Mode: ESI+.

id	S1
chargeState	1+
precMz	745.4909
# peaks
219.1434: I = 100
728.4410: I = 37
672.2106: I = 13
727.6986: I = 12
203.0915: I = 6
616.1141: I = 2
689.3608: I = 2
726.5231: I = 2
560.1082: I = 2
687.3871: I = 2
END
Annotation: Ion formula probably C44H65N4O6+. This ion alone may not settle the call. Retention time: 663 s.

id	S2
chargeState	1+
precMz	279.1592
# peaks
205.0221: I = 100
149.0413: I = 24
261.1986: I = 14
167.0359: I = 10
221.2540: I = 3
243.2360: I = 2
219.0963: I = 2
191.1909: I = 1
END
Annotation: Ion formula C16H23O4+; adduct and structure open. A better scan would help confirm this. Much of the strong signal is not assigned to this ion. Retention time: 667 s.

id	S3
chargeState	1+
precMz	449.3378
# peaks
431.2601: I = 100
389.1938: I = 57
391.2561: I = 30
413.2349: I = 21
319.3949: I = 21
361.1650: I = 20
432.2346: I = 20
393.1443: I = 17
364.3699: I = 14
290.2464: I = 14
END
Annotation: Ion formula probably C26H45N2O4+. A better scan would help confirm this. Retention time: 670 s.

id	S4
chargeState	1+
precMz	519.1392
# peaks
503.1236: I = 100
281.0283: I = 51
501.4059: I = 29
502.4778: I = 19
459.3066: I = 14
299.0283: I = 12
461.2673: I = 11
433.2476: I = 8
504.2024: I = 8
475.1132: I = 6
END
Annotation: Reads as siloxane background ion. A better scan would help confirm this. Confidence 0.93. Retention time: 671 s.

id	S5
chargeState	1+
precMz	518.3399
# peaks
389.1882: I = 100 [C22H30O4P+]
445.2510: I = 80 [C26H38O4P+ (C4H11N lost)]
501.3142: I = 35 [C30H46O4P+ (NH3 lost)]
333.1225: I = 6
254.9259: I = 4
172.1019: I = 4
204.1311: I = 3
453.4695: I = 3
272.8232: I = 3
END
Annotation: Ion formula probably C30H49NO4P+. This ion alone may not settle the call. Confidence 0.68. Retention time: 677 s.

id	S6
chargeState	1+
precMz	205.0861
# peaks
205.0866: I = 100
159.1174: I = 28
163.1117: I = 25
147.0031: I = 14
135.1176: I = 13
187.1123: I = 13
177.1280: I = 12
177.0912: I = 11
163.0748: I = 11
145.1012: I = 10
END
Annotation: Ion formula probably C12H13O3+. A better scan would help confirm this. Retention time: 693 s.

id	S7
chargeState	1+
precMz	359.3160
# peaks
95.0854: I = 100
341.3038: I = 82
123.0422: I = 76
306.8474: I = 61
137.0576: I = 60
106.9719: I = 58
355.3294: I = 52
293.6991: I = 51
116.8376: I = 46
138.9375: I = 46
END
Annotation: Tentatively the lipid MG 18:0 (C21H42O4, [M+H]+). Retention time: 696 s.

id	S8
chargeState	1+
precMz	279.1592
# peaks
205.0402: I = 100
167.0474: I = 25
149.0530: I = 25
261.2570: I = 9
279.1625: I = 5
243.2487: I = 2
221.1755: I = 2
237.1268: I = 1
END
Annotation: Ion formula C16H23O4+; adduct and structure open. A better scan would help confirm this. Much of the strong signal is not assigned to this ion. Retention time: 702 s.

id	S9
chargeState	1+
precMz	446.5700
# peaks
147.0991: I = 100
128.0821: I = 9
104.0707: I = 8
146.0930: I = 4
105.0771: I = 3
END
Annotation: Reads as siloxane background ion. A better scan would help confirm this. Confidence 0.93. Retention time: 703 s.

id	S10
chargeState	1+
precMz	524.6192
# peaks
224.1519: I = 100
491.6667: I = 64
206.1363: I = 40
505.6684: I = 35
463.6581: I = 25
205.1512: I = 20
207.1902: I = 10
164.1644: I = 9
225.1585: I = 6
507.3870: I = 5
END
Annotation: Reads as inorganic or metal-containing ion. A better scan would help confirm this. Confidence 0.77. Retention time: 707 s.

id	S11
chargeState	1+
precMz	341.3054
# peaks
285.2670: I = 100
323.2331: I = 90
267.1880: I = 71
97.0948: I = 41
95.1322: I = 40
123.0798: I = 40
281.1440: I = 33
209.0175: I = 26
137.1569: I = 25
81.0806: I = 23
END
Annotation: Ion formula probably C21H41O3+. A better scan would help confirm this. Retention time: 708 s.

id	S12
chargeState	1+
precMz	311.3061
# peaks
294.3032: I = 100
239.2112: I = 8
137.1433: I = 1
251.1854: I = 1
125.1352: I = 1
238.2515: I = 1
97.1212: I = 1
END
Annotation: Ion formula probably C19H39N2O+. Confidence 0.84. Retention time: 713 s.

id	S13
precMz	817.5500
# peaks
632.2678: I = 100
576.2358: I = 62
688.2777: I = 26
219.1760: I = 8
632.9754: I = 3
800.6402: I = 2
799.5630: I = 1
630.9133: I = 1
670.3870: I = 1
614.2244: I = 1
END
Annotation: Ion formula probably C48H73N4O7+. A better scan would help confirm this. Much of the strong signal is not assigned to this ion. Retention time: 718 s.

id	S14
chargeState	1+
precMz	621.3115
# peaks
565.2476: I = 100 [C29H43O7P2+ (C4H8 lost)]
621.3093: I = 61 [precursor]
509.1838: I = 33
335.1391: I = 17 [C11H29O7P2+]
271.1959: I = 15
241.2035: I = 9
433.1524: I = 5
279.0913: I = 5 [C11H21O4P2+]
215.1648: I = 4 [C12H23O3+]
453.1109: I = 3
END
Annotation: Likely formula C33H50O7P2 ([M+H]+, ion C33H51O7P2+). Likely class: Benzene and substituted derivatives. A better scan would help confirm this. Confidence 0.89. Retention time: 721 s.
Candidates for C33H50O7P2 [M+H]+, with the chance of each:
- CC(C)(C)c1ccc(OP2OCC3(CO2)COP(=O)(Oc2ccc(C(C)(C)C)cc2C(C)(C)C)OC3)c(C(C)(C)C)c1, p=0.29
- CC(C)(C)c1ccc(OP2(=O)OCC3(CO2)COP(=O)(c2ccc(C(C)(C)C)cc2C(C)(C)C)OC3)c(C(C)(C)C)c1 (in silico), p=0.03
- other, p=0.68

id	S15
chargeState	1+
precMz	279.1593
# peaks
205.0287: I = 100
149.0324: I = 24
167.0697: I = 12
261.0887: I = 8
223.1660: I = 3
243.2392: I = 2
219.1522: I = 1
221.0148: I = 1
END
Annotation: Ion formula C16H23O4+; adduct and structure open. A better scan would help confirm this. Much of the strong signal is not assigned to this ion. Retention time: 722 s.

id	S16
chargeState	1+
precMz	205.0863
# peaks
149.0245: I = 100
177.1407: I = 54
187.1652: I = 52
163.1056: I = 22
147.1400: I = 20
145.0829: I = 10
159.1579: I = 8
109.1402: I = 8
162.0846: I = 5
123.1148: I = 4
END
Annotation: Ion formula probably C12H13O3+. A better scan would help confirm this. Much of the strong signal is not assigned to this ion. Retention time: 740 s.

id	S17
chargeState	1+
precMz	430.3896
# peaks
297.3149: I = 100 [C20H41O+]
174.1406: I = 48 [C13H18+•]
412.3768: I = 11
413.3265: I = 11
311.3782: I = 9
156.1212: I = 7
320.8887: I = 4
395.3517: I = 3
318.9455: I = 2
342.0869: I = 2
END
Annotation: Ion formula C25H52NO4+; adduct and structure open. Likely class: Fatty Acyls. A better scan would help confirm this. Confidence 0.98. Retention time: 745 s.

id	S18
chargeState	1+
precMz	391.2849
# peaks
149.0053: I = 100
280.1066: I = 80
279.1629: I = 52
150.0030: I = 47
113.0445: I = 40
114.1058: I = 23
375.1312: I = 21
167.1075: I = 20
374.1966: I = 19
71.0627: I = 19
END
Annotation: Ion formula probably C24H39O4+. A better scan would help confirm this. Much of the strong signal is not assigned to this ion. Retention time: 755 s.

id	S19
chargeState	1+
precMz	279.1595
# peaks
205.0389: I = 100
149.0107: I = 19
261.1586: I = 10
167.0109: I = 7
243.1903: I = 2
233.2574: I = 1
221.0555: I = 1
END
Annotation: Ion formula C16H23O4+; adduct and structure open. A better scan would help confirm this. Much of the strong signal is not assigned to this ion. Retention time: 762 s.

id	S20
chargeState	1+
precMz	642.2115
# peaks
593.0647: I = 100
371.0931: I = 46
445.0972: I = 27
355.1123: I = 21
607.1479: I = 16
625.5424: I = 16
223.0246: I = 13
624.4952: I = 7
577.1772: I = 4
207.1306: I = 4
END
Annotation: Reads as siloxane background ion. A better scan would help confirm this. Confidence 0.93. Retention time: 779 s.

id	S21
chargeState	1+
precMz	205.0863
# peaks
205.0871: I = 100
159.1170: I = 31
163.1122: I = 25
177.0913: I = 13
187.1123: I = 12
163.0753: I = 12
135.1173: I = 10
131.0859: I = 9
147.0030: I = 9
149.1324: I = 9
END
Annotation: Ion formula probably C12H13O3+. A better scan would help confirm this. Retention time: 779 s.

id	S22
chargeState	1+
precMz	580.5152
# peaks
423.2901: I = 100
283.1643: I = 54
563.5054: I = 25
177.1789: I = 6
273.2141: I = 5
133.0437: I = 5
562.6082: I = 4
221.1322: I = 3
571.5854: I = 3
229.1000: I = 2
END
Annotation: Ion formula probably C32H70NO7+. A better scan would help confirm this. Much of the strong signal is not assigned to this ion. Retention time: 796 s.

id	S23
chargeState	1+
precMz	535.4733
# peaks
535.4735: I = 100 [precursor]
423.2096: I = 81
109.1013: I = 32 [C8H13+]
95.0855: I = 28 [C7H11+]
209.1906: I = 23 [C14H25O+]
121.1014: I = 22 [C9H13+]
479.2723: I = 20
135.1172: I = 20 [C10H15+]
97.1012: I = 15 [C7H13+]
123.1171: I = 14 [C9H15+]
END
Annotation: Ion formula C34H63O4+; adduct and structure open. Likely class: Glycerolipids. Confidence 0.95. Retention time: 796 s.

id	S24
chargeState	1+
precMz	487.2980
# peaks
375.1736: I = 100 [C21H28O4P+]
319.1100: I = 18 [C17H20O4P+]
431.2358: I = 13 [C25H36O4P+ (C4H8 lost)]
263.0476: I = 1
END
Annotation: [M+H]+ of C29H43O4P; best candidate, uncertain: CC(C)(C)c1cc2c(c(C(C)(C)C)c1)OP(=O)(O)Oc1c(cc(C(C)(C)C)cc1C(C)(C)C)C2. Likely class: Organic phosphoric acids and derivatives. Confidence 0.54. Retention time: 806 s.
Candidates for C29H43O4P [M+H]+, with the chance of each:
- CC(C)(C)c1cc2c(c(C(C)(C)C)c1)OP(=O)(O)Oc1c(cc(C(C)(C)C)cc1C(C)(C)C)C2, p=0.54
- CC(C)(C)c1ccc2c(C(C)(C)C)c1Cc1c(C(C)(C)C)ccc(c1C(C)(C)C)OP(=O)(O)O2, p=0.04
- COP1(=O)Oc2c(cc(C(C)(C)C)cc2C(C)(C)C)-c2cc(C(C)(C)C)cc(C(C)(C)C)c2O1, p=0.04
- CC(C)(C)c1cc2c(c(C(C)(C)C)c1)Cc1c(cc(C(C)(C)C)cc1C(C)(C)C)OP(=O)(O)O2, p=0.04
- other, p=0.34

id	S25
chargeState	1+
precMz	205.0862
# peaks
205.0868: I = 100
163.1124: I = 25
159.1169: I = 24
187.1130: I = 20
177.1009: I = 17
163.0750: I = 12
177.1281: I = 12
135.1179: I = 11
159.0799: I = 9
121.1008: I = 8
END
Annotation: Ion formula probably C12H13O3+. A better scan would help confirm this. Retention time: 811 s.

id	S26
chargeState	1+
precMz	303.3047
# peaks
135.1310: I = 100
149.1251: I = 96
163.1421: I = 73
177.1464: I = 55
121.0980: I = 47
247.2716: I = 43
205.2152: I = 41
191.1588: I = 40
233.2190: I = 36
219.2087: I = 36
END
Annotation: Ion formula C22H39+; adduct and structure open. A better scan would help confirm this. Retention time: 827 s.

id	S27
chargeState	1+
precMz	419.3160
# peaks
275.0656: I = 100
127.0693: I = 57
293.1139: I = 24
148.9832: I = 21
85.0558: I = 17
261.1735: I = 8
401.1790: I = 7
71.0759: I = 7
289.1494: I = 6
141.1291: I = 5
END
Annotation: Ion formula probably C26H43O4+. A better scan would help confirm this. Much of the strong signal is not assigned to this ion. Retention time: 828 s.

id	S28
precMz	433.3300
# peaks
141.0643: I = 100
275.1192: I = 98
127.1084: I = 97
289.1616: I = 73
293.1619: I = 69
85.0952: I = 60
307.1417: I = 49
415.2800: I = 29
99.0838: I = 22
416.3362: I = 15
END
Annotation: Ion formula probably C27H45O4+. A better scan would help confirm this. Much of the strong signal is not assigned to this ion. Retention time: 831 s.

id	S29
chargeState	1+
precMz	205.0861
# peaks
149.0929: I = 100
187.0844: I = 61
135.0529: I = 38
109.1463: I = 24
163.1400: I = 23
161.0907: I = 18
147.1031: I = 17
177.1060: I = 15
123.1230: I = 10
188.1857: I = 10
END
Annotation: Ion formula probably C12H13O3+. A better scan would help confirm this. Much of the strong signal is not assigned to this ion. Retention time: 832 s.

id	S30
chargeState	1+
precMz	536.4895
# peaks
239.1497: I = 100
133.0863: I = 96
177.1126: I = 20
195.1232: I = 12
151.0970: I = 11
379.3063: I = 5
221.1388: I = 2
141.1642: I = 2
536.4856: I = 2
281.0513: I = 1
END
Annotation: Fragments with one fitting formula: 151.0970 C6H15O4+, 133.0863 C6H13O3+. Commonly read as 133.0863 (polyethylene glycol unit), though other structures fit. Retention time: 841 s.

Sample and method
Source: Homo sapiens
Instrument: LTQ Velos ETD
Method: LC-MS/MS lipidomics, positive mode
Material: cerebrospinal fluid
Clinical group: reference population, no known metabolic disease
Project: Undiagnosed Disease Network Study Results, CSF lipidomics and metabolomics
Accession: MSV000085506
